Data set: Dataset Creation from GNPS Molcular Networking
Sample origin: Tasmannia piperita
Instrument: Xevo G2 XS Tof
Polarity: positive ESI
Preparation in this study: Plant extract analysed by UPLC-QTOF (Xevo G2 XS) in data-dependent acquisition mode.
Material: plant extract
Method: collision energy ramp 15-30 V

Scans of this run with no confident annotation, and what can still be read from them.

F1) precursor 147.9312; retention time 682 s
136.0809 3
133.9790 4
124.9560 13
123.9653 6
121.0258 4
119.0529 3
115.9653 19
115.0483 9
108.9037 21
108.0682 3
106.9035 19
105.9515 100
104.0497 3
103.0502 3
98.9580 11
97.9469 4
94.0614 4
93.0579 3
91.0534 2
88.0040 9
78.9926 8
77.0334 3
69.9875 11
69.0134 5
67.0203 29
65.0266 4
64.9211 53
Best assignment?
Likely inorganic or metal-containing ion.

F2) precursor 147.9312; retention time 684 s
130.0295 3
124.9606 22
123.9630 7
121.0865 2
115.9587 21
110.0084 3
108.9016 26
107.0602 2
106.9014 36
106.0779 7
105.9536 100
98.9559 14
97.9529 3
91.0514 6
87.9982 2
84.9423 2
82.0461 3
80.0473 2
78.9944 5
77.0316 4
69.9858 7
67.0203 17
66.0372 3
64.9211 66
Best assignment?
Likely inorganic or metal-containing ion.

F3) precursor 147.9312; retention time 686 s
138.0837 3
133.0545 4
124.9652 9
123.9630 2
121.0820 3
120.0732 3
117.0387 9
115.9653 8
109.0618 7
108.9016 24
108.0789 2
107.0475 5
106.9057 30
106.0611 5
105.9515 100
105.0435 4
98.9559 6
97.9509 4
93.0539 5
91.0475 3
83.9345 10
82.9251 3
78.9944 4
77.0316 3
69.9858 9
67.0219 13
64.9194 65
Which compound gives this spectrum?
Likely inorganic or metal-containing ion.
